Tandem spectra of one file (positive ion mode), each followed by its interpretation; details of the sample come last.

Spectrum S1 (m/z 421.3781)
159.149 (999, C8H19N2O+), 86.097 (809, C5H12N+), 142.123 (448, C8H16NO+), 165.091 (212, C10H13O2+), 421.379 (199, C26H49N2O2+ precursor), 365.352 (81), 201.164 (77, C15H21+), 159.119 (74), 205.121 (64), 226.111 (62), 93.071 (58), 119.087 (56), 348.323 (55), 191.844 (54), 54.076 (50)
Call: C26H49N2O2+; most likely C26H48N2O2 as [M+H]+. No structure assigned. Confidence 0.89. It comes off at 6.1 min.

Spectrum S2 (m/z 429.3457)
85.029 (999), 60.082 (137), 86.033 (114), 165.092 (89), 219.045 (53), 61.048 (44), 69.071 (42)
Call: Fragments with one fitting formula: 165.092 C10H13O2+, 85.029 C4H5O2+. Commonly read as 85.029 (the acylcarnitine marker), though other structures fit. It comes off at 6.0 min.

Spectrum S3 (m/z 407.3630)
145.134 (999, C7H17N2O+), 169.026 (737), 86.097 (444, C5H12N+), 128.107 (408, C7H14NO+), 113.000 (302), 407.364 (292, C25H47N2O2+ precursor), 365.352 (55), 72.045 (51, C3H6NO+), 57.071 (48, C4H9+), 95.086 (46, C7H11+)
Call: C25H47N2O2+; most likely C25H46N2O2 as [M+H]+. No structure assigned. Confidence 0.90. It comes off at 6.0 min.

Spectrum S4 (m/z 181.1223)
121.102 (999, C9H13+ (C2H4O2 lost)), 116.972 (822), 139.988 (271), 163.112 (239, C11H15O+ (H2O lost)), 93.070 (162, C7H9+ (C4H8O2 lost)), 135.117 (117, C10H15+ (CH2O2 lost)), 119.086 (87, C9H11+ (C2H6O2 lost)), 140.068 (85), 181.121 (84, C11H17O2+ precursor), 107.086 (82, C8H11+ (C3H6O2 lost)), 145.101 (75, C11H13+ (2 H2O lost)), 81.071 (69, C6H9+), 98.962 (54), 67.055 (51, C5H7+), 79.055 (41, C6H7+)
Call: C11H17O2+; most likely C11H16O2 as [M+H]+. No structure assigned. Confidence 0.87. It comes off at 5.7 min.

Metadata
Organism: Homo sapiens
MS platform: Q Exactive
Sample: method: C18 reverse phase, ESI positive, Q Exactive; treatment: anti-inflammatory diet; clinical group: rheumatoid arthritis; time: visit T2; material: feces; extract: methanol-water (1:1)
Study: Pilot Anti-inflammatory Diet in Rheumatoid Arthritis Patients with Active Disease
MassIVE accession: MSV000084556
